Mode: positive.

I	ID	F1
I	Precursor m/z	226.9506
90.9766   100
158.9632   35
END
Likely inorganic or metal-containing ion. Retention 10.3 min.

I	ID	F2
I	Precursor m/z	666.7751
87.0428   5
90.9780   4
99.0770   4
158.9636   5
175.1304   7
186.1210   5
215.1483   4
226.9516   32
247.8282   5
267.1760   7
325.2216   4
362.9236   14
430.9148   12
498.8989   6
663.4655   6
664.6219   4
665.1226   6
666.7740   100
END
Likely inorganic or metal-containing ion. Retention 10.0 min.

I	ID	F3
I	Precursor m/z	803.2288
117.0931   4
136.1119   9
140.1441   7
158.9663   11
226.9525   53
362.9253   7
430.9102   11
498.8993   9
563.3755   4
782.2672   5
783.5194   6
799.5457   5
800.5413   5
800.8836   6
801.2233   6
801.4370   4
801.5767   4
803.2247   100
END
Low-mass fragments fit 140.1441 C9H18N+, 136.1119 C9H14N+. Retention 10.3 min.

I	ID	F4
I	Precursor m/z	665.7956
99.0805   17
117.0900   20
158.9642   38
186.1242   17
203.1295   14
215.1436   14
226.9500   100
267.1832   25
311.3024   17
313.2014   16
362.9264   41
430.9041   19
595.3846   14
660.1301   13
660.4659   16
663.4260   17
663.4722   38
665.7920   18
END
Likely inorganic or metal-containing ion. This scan alone may not settle the call. Retention 10.0 min.

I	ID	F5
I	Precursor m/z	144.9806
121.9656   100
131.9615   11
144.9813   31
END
Likely inorganic or metal-containing ion. Retention 10.2 min.

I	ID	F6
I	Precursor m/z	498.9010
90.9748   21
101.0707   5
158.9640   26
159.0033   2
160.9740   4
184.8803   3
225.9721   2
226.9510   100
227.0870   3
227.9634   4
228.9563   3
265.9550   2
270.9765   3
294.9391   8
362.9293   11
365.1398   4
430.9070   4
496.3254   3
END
Likely inorganic or metal-containing ion. Retention 9.8 min.

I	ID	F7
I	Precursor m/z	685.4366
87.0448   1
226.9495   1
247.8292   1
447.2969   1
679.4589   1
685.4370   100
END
The ion is C42H63NaO4P+. This ion alone may not settle the call. Retention 10.2 min.

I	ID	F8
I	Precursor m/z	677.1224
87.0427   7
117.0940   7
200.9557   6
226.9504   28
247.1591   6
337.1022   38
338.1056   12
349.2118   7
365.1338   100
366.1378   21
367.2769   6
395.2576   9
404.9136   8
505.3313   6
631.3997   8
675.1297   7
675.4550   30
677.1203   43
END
Unassigned. Retention 10.1 min.

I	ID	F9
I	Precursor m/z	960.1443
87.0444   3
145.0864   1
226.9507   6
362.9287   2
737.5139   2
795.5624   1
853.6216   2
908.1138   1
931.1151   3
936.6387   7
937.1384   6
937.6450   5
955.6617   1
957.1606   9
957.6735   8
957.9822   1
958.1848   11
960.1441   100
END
Low-mass fragments fit 145.0864 C7H13O3+, 87.0444 C4H7O2+. Retention 9.8 min.

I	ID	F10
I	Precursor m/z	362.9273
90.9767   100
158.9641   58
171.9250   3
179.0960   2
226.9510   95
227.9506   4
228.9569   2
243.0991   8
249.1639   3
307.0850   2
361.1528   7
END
Likely inorganic or metal-containing ion. Retention 10.0 min.

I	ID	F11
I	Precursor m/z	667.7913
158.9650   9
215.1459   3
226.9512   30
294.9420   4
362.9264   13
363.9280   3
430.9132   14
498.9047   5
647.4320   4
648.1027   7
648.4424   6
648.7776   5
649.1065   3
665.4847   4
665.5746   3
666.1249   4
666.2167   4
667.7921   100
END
Likely inorganic or metal-containing ion. Retention 9.9 min.

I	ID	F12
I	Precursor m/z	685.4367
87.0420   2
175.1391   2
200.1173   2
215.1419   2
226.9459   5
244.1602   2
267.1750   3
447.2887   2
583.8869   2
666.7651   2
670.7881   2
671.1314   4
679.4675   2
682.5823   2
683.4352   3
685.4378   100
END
The ion is C42H63NaO4P+. This ion alone may not settle the call. Retention 10.2 min.

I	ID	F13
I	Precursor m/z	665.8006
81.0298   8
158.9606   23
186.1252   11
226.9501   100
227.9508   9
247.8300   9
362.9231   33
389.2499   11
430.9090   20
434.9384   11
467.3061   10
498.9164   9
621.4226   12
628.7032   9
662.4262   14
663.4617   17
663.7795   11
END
Likely inorganic or metal-containing ion. Retention 10.0 min.

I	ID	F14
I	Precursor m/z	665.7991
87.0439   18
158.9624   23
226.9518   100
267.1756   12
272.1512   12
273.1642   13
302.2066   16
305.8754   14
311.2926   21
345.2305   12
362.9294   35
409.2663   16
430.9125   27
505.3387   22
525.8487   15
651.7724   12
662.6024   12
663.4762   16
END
Likely inorganic or metal-containing ion. This scan alone may not settle the call. Retention 10.0 min.

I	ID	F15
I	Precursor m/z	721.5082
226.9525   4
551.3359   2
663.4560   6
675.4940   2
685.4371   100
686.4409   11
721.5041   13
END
Tentative composition C44H70N2O4P+. This ion alone may not settle the call. Some main peaks are unassigned, so the spectrum may be mixed. Retention 10.3 min.

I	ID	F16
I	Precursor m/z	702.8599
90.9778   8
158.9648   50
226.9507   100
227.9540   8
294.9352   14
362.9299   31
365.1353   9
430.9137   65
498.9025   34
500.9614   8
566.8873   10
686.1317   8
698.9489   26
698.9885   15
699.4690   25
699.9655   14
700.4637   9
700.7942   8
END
Probably not a sample metabolite as such: salt cluster ion, C10H6O16F6Na9+. This scan alone may not settle the call. Retention 10.2 min.

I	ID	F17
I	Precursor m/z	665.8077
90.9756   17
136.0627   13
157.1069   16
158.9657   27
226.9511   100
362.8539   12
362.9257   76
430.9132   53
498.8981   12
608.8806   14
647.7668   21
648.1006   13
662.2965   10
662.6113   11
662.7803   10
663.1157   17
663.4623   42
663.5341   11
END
Likely inorganic or metal-containing ion. Retention 9.9 min.

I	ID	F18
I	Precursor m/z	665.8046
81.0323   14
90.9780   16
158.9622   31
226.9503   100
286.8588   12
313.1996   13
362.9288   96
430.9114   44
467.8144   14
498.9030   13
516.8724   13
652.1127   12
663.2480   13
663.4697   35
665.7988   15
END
Likely inorganic or metal-containing ion. Retention 10.0 min.

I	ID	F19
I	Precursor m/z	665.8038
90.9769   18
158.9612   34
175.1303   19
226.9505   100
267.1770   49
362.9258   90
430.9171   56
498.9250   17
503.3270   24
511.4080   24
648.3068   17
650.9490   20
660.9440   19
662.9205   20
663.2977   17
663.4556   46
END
Likely inorganic or metal-containing ion. Retention 9.9 min.

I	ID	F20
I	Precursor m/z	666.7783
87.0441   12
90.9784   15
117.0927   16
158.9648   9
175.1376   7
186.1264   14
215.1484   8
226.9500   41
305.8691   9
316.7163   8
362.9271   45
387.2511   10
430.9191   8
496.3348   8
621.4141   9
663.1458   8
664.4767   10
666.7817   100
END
Likely inorganic or metal-containing ion. Retention 9.9 min.

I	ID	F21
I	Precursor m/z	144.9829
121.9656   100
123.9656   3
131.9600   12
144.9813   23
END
Likely inorganic or metal-containing ion. Retention 10.0 min.

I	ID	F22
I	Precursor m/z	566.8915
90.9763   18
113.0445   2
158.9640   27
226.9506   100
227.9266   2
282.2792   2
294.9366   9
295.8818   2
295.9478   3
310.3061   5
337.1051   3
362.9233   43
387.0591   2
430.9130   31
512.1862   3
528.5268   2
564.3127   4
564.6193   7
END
Likely inorganic or metal-containing ion. Retention 10.2 min.

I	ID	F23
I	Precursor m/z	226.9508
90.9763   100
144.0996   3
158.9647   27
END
Probably not a sample metabolite as such: salt cluster ion, C3HO4F3Na3+. Retention 9.9 min.

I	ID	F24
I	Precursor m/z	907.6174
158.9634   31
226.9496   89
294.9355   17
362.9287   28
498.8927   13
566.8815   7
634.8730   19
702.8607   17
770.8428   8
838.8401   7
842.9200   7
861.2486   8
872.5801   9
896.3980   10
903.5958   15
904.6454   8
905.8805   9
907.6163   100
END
Neutral losses: H2O + NH3 to 872.5801. Retention 10.2 min.

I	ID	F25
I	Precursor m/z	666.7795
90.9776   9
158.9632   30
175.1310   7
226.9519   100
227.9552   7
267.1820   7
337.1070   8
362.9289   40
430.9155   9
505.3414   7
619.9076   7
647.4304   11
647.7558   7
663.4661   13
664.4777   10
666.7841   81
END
Likely inorganic or metal-containing ion. Retention 9.9 min.

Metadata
Species: Homo sapiens
MS platform: maXis
Material: feces
Dataset: Danone fermentation study
Tags: fecal, fermentation, fermented foods
